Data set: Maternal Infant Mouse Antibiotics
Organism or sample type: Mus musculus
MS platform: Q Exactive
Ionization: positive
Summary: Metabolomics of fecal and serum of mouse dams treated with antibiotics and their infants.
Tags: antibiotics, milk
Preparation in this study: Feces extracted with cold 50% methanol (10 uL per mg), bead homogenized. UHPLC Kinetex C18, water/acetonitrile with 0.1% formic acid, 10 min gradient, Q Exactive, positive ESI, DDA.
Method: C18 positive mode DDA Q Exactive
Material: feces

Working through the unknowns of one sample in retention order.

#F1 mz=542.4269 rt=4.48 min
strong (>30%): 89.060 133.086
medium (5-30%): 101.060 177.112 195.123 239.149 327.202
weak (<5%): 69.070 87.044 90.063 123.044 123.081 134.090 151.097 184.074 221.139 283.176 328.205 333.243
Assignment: C27H60NO9+; most likely C27H56O9 as [M+NH4]+. No structure assigned. Estimated probability 0.81.
Structure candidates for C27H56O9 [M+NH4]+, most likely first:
- CCCCCCCCCCCOCCOCCOCCOCCOCCOCCOCCOCCO, p=13%
- none of these, p=87%
Annotated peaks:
- 87.044 = C4H7O2+
- 89.060 = C4H9O2+
- 101.060 = C5H9O2+
- 133.086 = C6H13O3+
- 177.112 = C8H17O4+
- 195.123 = C8H19O5+
- 239.149 = C10H23O6+
- 327.202 = C14H31O8+

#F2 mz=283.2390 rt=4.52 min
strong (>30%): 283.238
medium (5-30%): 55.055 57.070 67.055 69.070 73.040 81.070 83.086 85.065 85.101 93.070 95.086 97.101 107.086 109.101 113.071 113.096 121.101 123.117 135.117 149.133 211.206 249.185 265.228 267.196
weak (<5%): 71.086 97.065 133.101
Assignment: Mass differences fit H2O to 265.228. Formula candidates: C16H31N2O2+ (score 0.85, explains 92%). Under C16H31N2O2+: assigned ions: 265.228 C16H29N2O+, 211.206 C14H27O+, 149.133 C11H17+, 135.117 C10H15+, 133.101 C10H13+, 123.117 C9H15+, 121.101 C9H13+, 113.096 C7H13O+, 113.071 C5H9N2O+, 109.101 C8H13+, 107.086 C8H11+, 97.101 C7H13+, 97.065 C6H9O+, 95.086 C7H11+, 93.070 C7H9+, 85.101 C6H13+, 85.065 C5H9O+, 83.086 C6H11+, 81.070 C6H9+, 73.040 C2H5N2O+, 71.086 C5H11+, 69.070 C5H9+, 67.055 C5H7+, 57.070 C4H9+, 55.055 C4H7+. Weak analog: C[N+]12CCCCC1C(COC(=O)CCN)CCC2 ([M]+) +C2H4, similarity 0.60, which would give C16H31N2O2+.

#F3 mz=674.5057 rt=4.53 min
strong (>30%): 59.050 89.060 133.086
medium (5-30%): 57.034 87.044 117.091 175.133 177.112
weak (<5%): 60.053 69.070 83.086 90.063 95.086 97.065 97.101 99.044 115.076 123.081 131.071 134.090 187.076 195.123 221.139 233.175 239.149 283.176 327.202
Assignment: [M+NH4]+ of C33H68O12, probably PPG (11), CC(O)COC(C)COC(C)COC(C)COC(C)COC(C)COC(C)COC(C)COC(C)COC(C)COC(C)CO. Likely class: Organooxygen compounds. Estimated probability 0.81.
Structure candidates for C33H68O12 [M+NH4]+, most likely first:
- PPG (11), CC(O)COC(C)COC(C)COC(C)COC(C)COC(C)COC(C)COC(C)COC(C)COC(C)COC(C)CO, p=81%
- none of these, p=19%
Annotated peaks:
- 57.034 = C3H5O+
- 59.050 = C3H7O+
- 87.044 = C4H7O2+
- 89.060 = C4H9O2+
- 117.091 = C6H13O2+
- 133.086 = C6H13O3+
- 175.133 = C9H19O3+
- 177.112 = C8H17O4+
- 195.123 = C8H19O5+
- 283.176 = C12H27O7+

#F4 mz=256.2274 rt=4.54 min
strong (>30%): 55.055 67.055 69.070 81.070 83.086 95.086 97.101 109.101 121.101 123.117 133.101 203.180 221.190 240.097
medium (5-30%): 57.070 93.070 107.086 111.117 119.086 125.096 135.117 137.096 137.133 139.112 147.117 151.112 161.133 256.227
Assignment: C15H30NO2+; most likely C15H26O2 as [M+NH4]+. No structure assigned. Estimated probability 0.89.
Annotated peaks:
- 55.055 = C4H7+
- 57.070 = C4H9+ loss of C11H21NO2
- 67.055 = C5H7+ loss of C10H23NO2
- 69.070 = C5H9+ loss of C10H21NO2
- 81.070 = C6H9+ loss of C9H21NO2
- 83.086 = C6H11+ loss of C9H19NO2
- 93.070 = C7H9+ loss of C8H21NO2
- 95.086 = C7H11+ loss of C8H19NO2
- 97.101 = C7H13+ loss of C8H17NO2
- 107.086 = C8H11+ loss of C7H19NO2
- 109.101 = C8H13+ loss of C7H17NO2
- 111.117 = C8H15+ loss of C7H15NO2
- 119.086 = C9H11+ loss of C6H19NO2
- 121.101 = C9H13+ loss of C6H17NO2
- 123.117 = C9H15+ loss of C6H15NO2
- 125.096 = C8H13O+ loss of C7H17NO
- 133.101 = C10H13+ loss of C5H17NO2
- 135.117 = C10H15+ loss of C5H15NO2
- 137.096 = C9H13O+ loss of C6H17NO
- 137.133 = C10H17+ loss of C5H13NO2
- 139.112 = C9H15O+ loss of C6H15NO
- 161.133 = C12H17+ loss of C3H13NO2
- 203.180 = C15H23+ loss of 2 H2O + NH3
- 221.190 = C15H25O+ loss of H2O + NH3
- 256.227 = precursor

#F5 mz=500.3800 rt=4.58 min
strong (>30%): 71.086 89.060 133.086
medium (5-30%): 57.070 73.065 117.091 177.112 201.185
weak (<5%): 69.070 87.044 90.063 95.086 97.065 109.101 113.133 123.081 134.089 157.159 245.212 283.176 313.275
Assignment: Tentatively CCCCCCCCOCCOCCOCCOCCOCCOCCOCCOCCO (C24H50O9, [M+NH4]+). Likely class: Organooxygen compounds. Estimated probability 0.64.
Structure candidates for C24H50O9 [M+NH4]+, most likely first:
- CCCCCCCCOCCOCCOCCOCCOCCOCCOCCOCCO, p=64%
- none of these, p=36%
Annotated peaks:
- 57.070 = C4H9+
- 69.070 = C5H9+
- 71.086 = C5H11+
- 73.065 = C4H9O+
- 87.044 = C4H7O2+
- 89.060 = C4H9O2+
- 117.091 = C6H13O2+
- 123.081 = C8H11O+
- 133.086 = C6H13O3+
- 177.112 = C8H17O4+
- 201.185 = C12H25O2+

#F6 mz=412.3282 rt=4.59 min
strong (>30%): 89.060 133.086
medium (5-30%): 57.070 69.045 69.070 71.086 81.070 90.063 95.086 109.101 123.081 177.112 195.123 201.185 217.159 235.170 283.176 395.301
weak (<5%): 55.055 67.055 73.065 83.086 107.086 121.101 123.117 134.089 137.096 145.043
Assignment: Low-mass fragments fit 133.086 C6H13O3+, 123.081 C8H11O+, 109.101 C8H13+, 95.086 C7H11+, 89.060 C4H9O2+, 81.070 C6H9+, 71.086 C5H11+, 69.070 C5H9+, 69.045 C3H5N2+, 57.070 C4H9+.

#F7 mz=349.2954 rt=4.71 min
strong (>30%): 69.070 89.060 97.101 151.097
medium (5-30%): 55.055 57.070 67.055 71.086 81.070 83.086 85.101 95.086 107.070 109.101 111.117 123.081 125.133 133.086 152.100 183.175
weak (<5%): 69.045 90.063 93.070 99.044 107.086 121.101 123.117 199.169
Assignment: Tentatively 2-[2-[2-(2-undecoxyethoxy)ethoxy]ethoxy]ethanol, CCCCCCCCCCCOCCOCCOCCOCCO or a related isomer (C19H40O5, [M+H]+). Estimated probability 0.51.
Annotated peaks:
- 55.055 = C4H7+
- 57.070 = C4H9+
- 67.055 = C5H7+
- 69.070 = C5H9+
- 71.086 = C5H11+
- 81.070 = C6H9+
- 83.086 = C6H11+
- 85.101 = C6H13+
- 95.086 = C7H11+
- 97.101 = C7H13+
- 107.070 = C4H11O3+
- 109.101 = C8H13+
- 111.117 = C8H15+
- 123.081 = C8H11O+
- 125.133 = C9H17+
- 151.097 = C6H15O4+ loss of C13H26O
- 183.175 = C12H23O+ loss of C7H18O4

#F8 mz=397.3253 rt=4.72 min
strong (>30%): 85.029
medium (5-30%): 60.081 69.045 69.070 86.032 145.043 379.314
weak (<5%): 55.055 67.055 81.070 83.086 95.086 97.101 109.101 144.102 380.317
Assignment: Mass differences fit H2O to 379.314. Low-mass fragments fit 85.029 C4H5O2+, 69.070 C5H9+, 69.045 C3H5N2+, 60.081 C3H10N+.

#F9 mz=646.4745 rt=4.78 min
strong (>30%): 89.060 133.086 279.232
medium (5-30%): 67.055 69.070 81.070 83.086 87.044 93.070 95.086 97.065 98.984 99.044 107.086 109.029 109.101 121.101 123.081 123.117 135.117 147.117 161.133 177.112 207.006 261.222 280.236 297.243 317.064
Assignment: C31H68NO12+; most likely C31H64O12 as [M+NH4]+. No structure assigned. This scan alone may not settle the call. Estimated probability 0.79.
Structure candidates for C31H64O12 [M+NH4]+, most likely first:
- CCCCCCCCCOCCOCCOCCOCCOCCOCCOCCOCCOCCOCCOCCO, p=32%
- none of these, p=68%
Annotated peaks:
- 67.055 = C5H7+
- 69.070 = C5H9+
- 81.070 = C6H9+
- 83.086 = C6H11+
- 87.044 = C4H7O2+
- 89.060 = C4H9O2+
- 93.070 = C7H9+
- 95.086 = C7H11+
- 97.065 = C6H9O+
- 99.044 = C5H7O2+
- 107.086 = C8H11+
- 109.029 = C6H5O2+
- 109.101 = C8H13+
- 121.101 = C9H13+
- 123.081 = C8H11O+
- 123.117 = C9H15+
- 133.086 = C6H13O3+
- 135.117 = C10H15+
- 147.117 = C11H15+
- 161.133 = C12H17+
- 177.112 = C8H17O4+
- 261.222 = C18H29O+
- 279.232 = C18H31O2+
- 297.243 = C18H33O3+

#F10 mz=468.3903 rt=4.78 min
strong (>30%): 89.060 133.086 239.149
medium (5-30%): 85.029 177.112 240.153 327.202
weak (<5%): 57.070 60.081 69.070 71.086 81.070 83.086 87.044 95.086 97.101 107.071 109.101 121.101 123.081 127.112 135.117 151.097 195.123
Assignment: Tentatively Hexaethylene glycol monododecyl ether, CCCCCCCCCCCCOCCOCCOCCOCCOCCOCCO or a related isomer (C24H50O7, [M+NH4]+). Estimated probability 0.52.
Structure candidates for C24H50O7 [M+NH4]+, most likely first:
- OCCCCCCCCCCCCCCOCCOCCOCCOCCOCCO (in silico), p=8%
- CCCCCCCCCCCCC(O)COCCOCCOCCOCCOCCO, p=6%
- Hexaethylene glycol monododecyl ether, CCCCCCCCCCCCOCCOCCOCCOCCOCCOCCO, p=4%
- none of these, p=82%
Annotated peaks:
- 85.029 = C4H5O2+
- 151.097 = C6H15O4+
- 239.149 = C10H23O6+

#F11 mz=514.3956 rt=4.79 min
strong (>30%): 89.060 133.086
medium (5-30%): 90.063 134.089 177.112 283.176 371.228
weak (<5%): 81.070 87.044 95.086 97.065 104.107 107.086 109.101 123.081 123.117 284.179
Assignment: Tentatively CCCCCCCCCOCCOCCOCCOCCOCCOCCOCCOCCO (C25H52O9, [M+NH4]+). Estimated probability 0.60.
Structure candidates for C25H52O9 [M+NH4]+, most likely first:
- CCCCCCCCCOCCOCCOCCOCCOCCOCCOCCOCCO, p=60%
- none of these, p=40%
Annotated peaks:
- 87.044 = C4H7O2+
- 89.060 = C4H9O2+
- 123.081 = C8H11O+
- 133.086 = C6H13O3+
- 177.112 = C8H17O4+
- 283.176 = C12H27O7+
- 371.228 = C16H35O9+ loss of C9H21N

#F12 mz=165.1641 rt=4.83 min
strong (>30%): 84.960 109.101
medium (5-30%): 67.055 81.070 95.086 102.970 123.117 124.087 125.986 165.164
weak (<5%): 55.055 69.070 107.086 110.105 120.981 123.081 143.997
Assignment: Tentative composition C12H21+. Some main peaks are unassigned, so the spectrum may be mixed.

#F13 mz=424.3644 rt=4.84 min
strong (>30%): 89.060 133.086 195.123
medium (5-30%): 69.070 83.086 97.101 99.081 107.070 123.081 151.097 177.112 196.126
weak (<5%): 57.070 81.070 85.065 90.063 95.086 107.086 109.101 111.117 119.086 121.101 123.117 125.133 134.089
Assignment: C22H50NO6+; most likely C22H46O6 as [M+NH4]+. No structure assigned. Estimated probability 0.89.
Structure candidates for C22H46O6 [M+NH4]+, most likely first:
- CCCCCCCCCCCCC(O)COCCOCCOCCOCCO, p=30%
- OCCCCCCCCCCCCCCOCCOCCOCCOCCO (in silico), p=4%
- none of these, p=66%
Annotated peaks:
- 57.070 = C4H9+
- 69.070 = C5H9+
- 83.086 = C6H11+
- 85.065 = C5H9O+
- 95.086 = C7H11+
- 97.101 = C7H13+
- 99.081 = C6H11O+
- 107.070 = C4H11O3+
- 109.101 = C8H13+
- 111.117 = C8H15+
- 123.081 = C8H11O+
- 151.097 = C6H15O4+
- 195.123 = C8H19O5+

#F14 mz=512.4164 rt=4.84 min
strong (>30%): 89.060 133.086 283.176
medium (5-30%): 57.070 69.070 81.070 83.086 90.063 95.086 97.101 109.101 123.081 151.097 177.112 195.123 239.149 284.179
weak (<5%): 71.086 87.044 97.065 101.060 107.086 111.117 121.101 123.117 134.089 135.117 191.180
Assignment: C26H58NO8+; most likely C26H54O8 as [M+NH4]+. No structure assigned. Estimated probability 0.77.
Structure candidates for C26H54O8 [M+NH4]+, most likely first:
- CCCCCCCCCCCCC(O)COCCOCCOCCOCCOCCOCCO, p=5%
- Dodecylheptaglycol, CCCCCCCCCCCCOCCOCCOCCOCCOCCOCCOCCO, p=5%
- none of these, p=90%
Annotated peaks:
- 57.070 = C4H9+
- 69.070 = C5H9+
- 81.070 = C6H9+
- 83.086 = C6H11+
- 87.044 = C4H7O2+
- 89.060 = C4H9O2+
- 95.086 = C7H11+
- 97.101 = C7H13+
- 101.060 = C5H9O2+
- 109.101 = C8H13+
- 121.101 = C9H13+
- 123.081 = C8H11O+
- 133.086 = C6H13O3+
- 151.097 = C6H15O4+
- 177.112 = C8H17O4+
- 195.123 = C8H19O5+
- 239.149 = C10H23O6+
- 283.176 = C12H27O7+

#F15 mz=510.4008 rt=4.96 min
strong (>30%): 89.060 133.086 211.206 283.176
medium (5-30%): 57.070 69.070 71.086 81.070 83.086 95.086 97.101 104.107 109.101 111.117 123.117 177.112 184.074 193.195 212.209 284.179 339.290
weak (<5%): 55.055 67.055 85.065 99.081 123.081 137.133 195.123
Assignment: Tentative composition C26H56NO8+. The call may need more than this one scan. Estimated probability 0.73.
Annotated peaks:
- 55.055 = C4H7+
- 57.070 = C4H9+
- 67.055 = C5H7+
- 69.070 = C5H9+
- 71.086 = C5H11+
- 81.070 = C6H9+
- 83.086 = C6H11+
- 85.065 = C5H9O+
- 89.060 = C4H9O2+
- 95.086 = C7H11+
- 97.101 = C7H13+
- 99.081 = C6H11O+
- 109.101 = C8H13+
- 111.117 = C8H15+
- 123.081 = C8H11O+
- 123.117 = C9H15+
- 133.086 = C6H13O3+
- 137.133 = C10H17+
- 177.112 = C8H17O4+
- 193.195 = C14H25+
- 195.123 = C8H19O5+
- 211.206 = C14H27O+
- 283.176 = C12H27O7+

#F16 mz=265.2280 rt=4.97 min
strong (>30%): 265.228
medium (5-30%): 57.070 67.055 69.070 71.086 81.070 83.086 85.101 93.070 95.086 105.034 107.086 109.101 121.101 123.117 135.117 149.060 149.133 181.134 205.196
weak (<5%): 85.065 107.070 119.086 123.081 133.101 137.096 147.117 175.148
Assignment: Formula candidates: C16H29N2O+ (score 0.63, explains 92%). The first would be C16H28N2O as [M+H]+. Under C16H29N2O+: assigned ions: 205.196 C15H25+, 181.134 C10H17N2O+, 175.148 C13H19+, 149.133 C11H17+, 147.117 C11H15+, 137.096 C9H13O+, 135.117 C10H15+, 133.101 C10H13+, 123.117 C9H15+, 123.081 C8H11O+, 121.101 C9H13+, 119.086 C9H11+, 109.101 C8H13+, 107.086 C8H11+, 105.034 C7H5O+, 95.086 C7H11+, 93.070 C7H9+, 85.101 C6H13+, 85.065 C5H9O+, 83.086 C6H11+, 81.070 C6H9+, 71.086 C5H11+, 69.070 C5H9+, 67.055 C5H7+, 57.070 C4H9+.

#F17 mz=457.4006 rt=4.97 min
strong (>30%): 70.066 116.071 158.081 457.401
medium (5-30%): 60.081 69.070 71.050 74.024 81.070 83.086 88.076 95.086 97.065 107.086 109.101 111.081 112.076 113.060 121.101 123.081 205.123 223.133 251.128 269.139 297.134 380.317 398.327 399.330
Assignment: Mass differences fit C3H9N to 398.327. Formula candidates: C26H53N2O4+ (score 0.64, explains 92%). The first would be C26H52N2O4 as [M+H]+. Under C26H53N2O4+: main product ions: 398.327 C23H44NO4+, 380.317 C23H42NO3+, 223.133 C13H19O3+, 205.123 C13H17O2+, 158.081 C7H12NO3+, 123.081 C8H11O+, 121.101 C9H13+, 116.071 C5H10NO2+, 113.060 C6H9O2+, 112.076 C6H10NO+, 111.081 C7H11O+, 109.101 C8H13+, 107.086 C8H11+, 97.065 C6H9O+, 95.086 C7H11+, 88.076 C4H10NO+, 83.086 C6H11+, 81.070 C6H9+, 74.024 C2H4NO2+, 71.050 C4H7O+, 70.066 C4H8N+, 69.070 C5H9+, 60.081 C3H10N+.

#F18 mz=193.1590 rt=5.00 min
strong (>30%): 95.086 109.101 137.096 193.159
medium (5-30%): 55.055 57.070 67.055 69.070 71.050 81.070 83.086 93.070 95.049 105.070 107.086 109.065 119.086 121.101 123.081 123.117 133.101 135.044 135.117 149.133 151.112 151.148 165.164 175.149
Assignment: C13H21O+; most likely C13H20O as [M+H]+. No structure assigned. Estimated probability 0.79.
Structure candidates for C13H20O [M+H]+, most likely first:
- beta-ionone, CC(=O)C=CC1=C(C)CCCC1(C)C, p=29%
- 2-methyl-3-(2,6,6-trimethylcyclohex-2-en-1-yl)prop-2-enal, CC(C=O)=CC1C(C)=CCCC1(C)C, p=4%
- 3a,6-dimethyl-6a-propan-2-yl-3,4-dihydro-1H-pentalen-2-one, CC1=CCC2(C)CC(=O)CC12C(C)C, p=4%
- CC(C)=C1CCC2(C)CC(=O)CC12C, p=3%
- none of these, p=60%
Annotated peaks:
- 55.055 = C4H7+ loss of C9H14O
- 57.070 = C4H9+ loss of C9H12O
- 67.055 = C5H7+ loss of C8H14O
- 69.070 = C5H9+ loss of C8H12O
- 71.050 = C4H7O+ loss of C9H14
- 81.070 = C6H9+ loss of C7H12O
- 83.086 = C6H11+ loss of C7H10O
- 93.070 = C7H9+ loss of C6H12O
- 95.049 = C6H7O+ loss of C7H14
- 95.086 = C7H11+ loss of C6H10O
- 105.070 = C8H9+ loss of C5H12O
- 107.086 = C8H11+ loss of C5H10O
- 109.065 = C7H9O+ loss of C6H12
- 109.101 = C8H13+ loss of C5H8O
- 119.086 = C9H11+ loss of C4H10O
- 121.101 = C9H13+ loss of C4H8O
- 123.081 = C8H11O+ loss of C5H10
- 123.117 = C9H15+ loss of C4H6O
- 133.101 = C10H13+ loss of C3H8O
- 135.117 = C10H15+ loss of C3H6O
- 137.096 = C9H13O+ loss of C4H8
- 149.133 = C11H17+ loss of C2H4O
- 151.112 = C10H15O+ loss of C3H6
- 151.148 = C11H19+ loss of C2H2O
- 165.164 = C12H21+ loss of CO
- 175.149 = C13H19+ loss of H2O
- 193.159 = precursor

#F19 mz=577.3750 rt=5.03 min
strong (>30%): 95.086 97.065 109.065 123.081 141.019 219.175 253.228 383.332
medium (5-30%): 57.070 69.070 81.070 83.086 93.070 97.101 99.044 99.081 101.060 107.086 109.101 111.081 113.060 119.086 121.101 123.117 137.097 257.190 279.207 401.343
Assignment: Tentative composition C33H53O8+. This ion alone may not settle the call. Estimated probability 0.69.
Annotated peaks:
- 57.070 = C4H9+
- 69.070 = C5H9+
- 81.070 = C6H9+
- 83.086 = C6H11+
- 93.070 = C7H9+
- 95.086 = C7H11+
- 97.065 = C6H9O+
- 97.101 = C7H13+
- 99.044 = C5H7O2+
- 99.081 = C6H11O+
- 101.060 = C5H9O2+
- 107.086 = C8H11+
- 109.065 = C7H9O+
- 109.101 = C8H13+
- 111.081 = C7H11O+
- 113.060 = C6H9O2+
- 119.086 = C9H11+
- 121.101 = C9H13+
- 123.081 = C8H11O+
- 123.117 = C9H15+
- 137.097 = C9H13O+
- 141.019 = C6H5O4+
- 219.175 = C15H23O+
- 257.190 = C18H25O+
- 383.332 = C27H43O+ loss of C6H10O7
